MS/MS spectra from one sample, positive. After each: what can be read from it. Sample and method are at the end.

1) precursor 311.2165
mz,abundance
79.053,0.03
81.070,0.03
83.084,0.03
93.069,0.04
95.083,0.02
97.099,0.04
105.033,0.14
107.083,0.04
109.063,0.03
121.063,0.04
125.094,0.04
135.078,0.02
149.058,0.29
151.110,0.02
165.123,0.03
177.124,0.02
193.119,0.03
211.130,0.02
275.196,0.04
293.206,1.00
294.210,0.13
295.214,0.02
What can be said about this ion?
Precursor loses H2O to 293.206. Formula candidates: C13H31N2O6+ 0.11. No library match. Elutes at 379 s.

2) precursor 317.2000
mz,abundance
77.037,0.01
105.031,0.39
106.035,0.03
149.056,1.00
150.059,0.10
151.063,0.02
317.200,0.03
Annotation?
Ion formula probably C16H29O6+. Possibly formed in the source. Much of the strong signal is not assigned to this ion. Elutes at 404 s.

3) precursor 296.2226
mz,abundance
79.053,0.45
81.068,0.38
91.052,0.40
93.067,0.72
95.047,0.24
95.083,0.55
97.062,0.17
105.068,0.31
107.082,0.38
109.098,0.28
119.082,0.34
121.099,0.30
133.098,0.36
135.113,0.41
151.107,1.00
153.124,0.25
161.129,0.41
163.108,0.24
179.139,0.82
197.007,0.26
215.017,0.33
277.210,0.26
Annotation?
Composition C17H30NO3+; not identified further. Much of the strong signal is not assigned to this ion. Elutes at 404 s.

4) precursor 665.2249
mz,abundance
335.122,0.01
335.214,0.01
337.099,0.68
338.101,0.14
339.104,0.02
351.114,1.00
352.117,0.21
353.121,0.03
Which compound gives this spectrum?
Formula candidates: C35H37O13+ 0.23. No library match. Elutes at 382 s.

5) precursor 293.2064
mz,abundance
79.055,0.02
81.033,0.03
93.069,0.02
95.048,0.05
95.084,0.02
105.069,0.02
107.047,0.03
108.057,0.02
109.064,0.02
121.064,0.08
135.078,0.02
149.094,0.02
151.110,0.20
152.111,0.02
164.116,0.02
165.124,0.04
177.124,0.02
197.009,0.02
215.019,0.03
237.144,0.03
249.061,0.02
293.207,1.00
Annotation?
Precursor loses C4H8 to 237.144. Formula candidates: C13H29N2O5+ 0.64. Top candidate: [M+H]+ of C13H28N2O5. Assuming C13H29N2O5+: main product ions: 237.144 C9H21N2O5+, 177.124 C7H17N2O3+, 165.124 C6H17N2O3+, 151.110 C5H15N2O3+, 149.094 C5H13N2O3+, 135.078 C4H11N2O3+, 121.064 C8H9O+, 109.064 C7H9O+, 107.047 C2H7N2O3+, 105.069 C8H9+, 95.084 C7H11+, 95.048 C6H7O+, 93.069 C7H9+, 81.033 C5H5O+, 79.055 C6H7+. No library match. Elutes at 377 s.

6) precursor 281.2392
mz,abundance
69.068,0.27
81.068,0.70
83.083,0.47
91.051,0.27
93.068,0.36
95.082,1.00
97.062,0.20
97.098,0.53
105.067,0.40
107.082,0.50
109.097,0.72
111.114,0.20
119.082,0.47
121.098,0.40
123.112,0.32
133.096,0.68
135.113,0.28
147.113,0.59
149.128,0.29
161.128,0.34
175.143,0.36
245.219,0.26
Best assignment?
Precursor loses 2 H2O to 245.219. Fragments with one fitting formula: 69.068 C5H9+. No formula scored well. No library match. Elutes at 408 s.

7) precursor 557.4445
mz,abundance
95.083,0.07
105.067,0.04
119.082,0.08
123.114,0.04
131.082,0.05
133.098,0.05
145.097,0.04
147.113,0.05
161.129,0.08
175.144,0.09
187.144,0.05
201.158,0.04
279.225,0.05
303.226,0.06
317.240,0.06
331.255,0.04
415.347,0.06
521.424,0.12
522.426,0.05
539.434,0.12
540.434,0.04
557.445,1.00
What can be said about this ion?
Precursor loses H2O to 539.434, 2 H2O to 521.424. No formula scored well. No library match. Elutes at 395 s.

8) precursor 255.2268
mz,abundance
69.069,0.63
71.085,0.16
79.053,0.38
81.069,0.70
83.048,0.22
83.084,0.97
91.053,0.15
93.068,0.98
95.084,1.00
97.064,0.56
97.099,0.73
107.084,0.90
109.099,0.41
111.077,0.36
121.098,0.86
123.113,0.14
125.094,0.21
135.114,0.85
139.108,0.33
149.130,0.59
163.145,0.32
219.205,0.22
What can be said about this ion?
Precursor loses 2 H2O to 219.205. No formula scored well. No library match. Elutes at 388 s.

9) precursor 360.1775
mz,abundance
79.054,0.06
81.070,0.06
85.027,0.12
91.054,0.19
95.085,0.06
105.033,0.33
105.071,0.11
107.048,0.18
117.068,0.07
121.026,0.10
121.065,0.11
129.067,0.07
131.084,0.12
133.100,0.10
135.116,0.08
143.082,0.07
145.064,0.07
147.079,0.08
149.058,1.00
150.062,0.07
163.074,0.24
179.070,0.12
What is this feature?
Composition C20H26NO5+; not identified further. This scan alone may not settle the call. Elutes at 361 s.
Annotated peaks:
- 79.054 C6H7+
- 81.070 C6H9+
- 85.027 C4H5O2+
- 91.054 C7H7+
- 95.085 C7H11+
- 105.033 C7H5O+
- 105.071 C8H9+
- 107.048 C7H7O+
- 117.068 C9H9+
- 121.065 C8H9O+
- 131.084 C10H11+
- 133.100 C10H13+
- 135.116 C10H15+
- 145.064 C10H9O+
- 149.058 C9H9O2+
- 163.074 C10H11O2+
- 179.070 C10H11O3+

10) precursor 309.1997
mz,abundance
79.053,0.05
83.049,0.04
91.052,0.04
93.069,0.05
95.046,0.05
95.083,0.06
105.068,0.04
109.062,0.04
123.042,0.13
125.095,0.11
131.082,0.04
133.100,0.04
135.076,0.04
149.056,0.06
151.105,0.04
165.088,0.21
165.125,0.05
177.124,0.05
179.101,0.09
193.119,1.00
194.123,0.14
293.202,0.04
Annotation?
Formula candidates: C13H29N2O6+ 0.57. Top candidate: [M+H]+ of C13H28N2O6. Assuming C13H29N2O6+: fragment formulas: 193.119 C7H17N2O4+, 179.101 C6H15N2O4+, 177.124 C7H17N2O3+, 165.125 C6H17N2O3+, 165.088 C5H13N2O4+, 149.056 C4H9N2O4+, 135.076 C4H11N2O3+, 133.100 C10H13+, 125.095 C8H13O+, 123.042 C2H7N2O4+, 105.068 C3H9N2O2+, 93.069 C7H9+, 91.052 C7H7+, 79.053 C6H7+. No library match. Elutes at 386 s.

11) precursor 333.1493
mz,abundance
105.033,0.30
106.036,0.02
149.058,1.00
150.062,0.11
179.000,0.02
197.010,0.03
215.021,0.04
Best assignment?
[M+NH4]+ of C18H18O5; best candidate, uncertain: Diethylene glycol dibenzoate, O=C(OCCOCCOC(=O)c1ccccc1)c1ccccc1. What was isolated is the M+1 isotope of that ion. Elutes at 363 s.

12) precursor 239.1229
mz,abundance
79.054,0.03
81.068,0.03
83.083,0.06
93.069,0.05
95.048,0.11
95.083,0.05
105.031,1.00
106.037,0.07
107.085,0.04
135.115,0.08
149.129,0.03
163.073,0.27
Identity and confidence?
Formula candidates: C8H19N2O6+ 0.34. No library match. Elutes at 386 s.

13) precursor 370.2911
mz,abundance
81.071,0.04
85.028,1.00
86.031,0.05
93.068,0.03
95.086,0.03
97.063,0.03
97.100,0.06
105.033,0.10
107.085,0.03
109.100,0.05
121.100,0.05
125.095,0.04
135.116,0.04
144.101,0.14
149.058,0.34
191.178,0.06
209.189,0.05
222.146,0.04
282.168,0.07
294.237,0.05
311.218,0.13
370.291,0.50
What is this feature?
Tentatively the lipid CAR 14:1 (C21H40NO4, [M]+). This scan alone may not settle the call. Elutes at 364 s.
Annotated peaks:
- 85.028 C4H5O2+
- 97.100 C7H13+
- 105.033 C7H5O+
- 109.100 C8H13+
- 121.100 C9H13+
- 144.101 C7H14NO2+
- 149.058 C9H9O2+
- 191.178 C14H23+
- 209.189 C14H25O+

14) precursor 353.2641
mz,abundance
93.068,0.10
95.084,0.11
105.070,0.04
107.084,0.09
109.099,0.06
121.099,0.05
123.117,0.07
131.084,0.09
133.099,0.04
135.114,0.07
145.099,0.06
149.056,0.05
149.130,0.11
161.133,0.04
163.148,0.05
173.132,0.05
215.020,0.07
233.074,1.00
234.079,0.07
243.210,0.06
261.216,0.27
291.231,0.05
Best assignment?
Ion formula probably C21H35O4+. What was isolated is the M+2 isotope of that ion. Elutes at 372 s.

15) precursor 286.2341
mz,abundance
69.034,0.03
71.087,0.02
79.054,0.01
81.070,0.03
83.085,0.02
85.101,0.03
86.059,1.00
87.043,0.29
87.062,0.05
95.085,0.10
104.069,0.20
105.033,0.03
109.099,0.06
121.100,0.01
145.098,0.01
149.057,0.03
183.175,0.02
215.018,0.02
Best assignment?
Fragments with one fitting formula: 104.069 C4H10NO2+, 87.043 C4H7O2+, 86.059 C4H8NO+. No formula scored well. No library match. Elutes at 369 s.

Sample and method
Source: Homo sapiens
Instrument: maXis
Preparation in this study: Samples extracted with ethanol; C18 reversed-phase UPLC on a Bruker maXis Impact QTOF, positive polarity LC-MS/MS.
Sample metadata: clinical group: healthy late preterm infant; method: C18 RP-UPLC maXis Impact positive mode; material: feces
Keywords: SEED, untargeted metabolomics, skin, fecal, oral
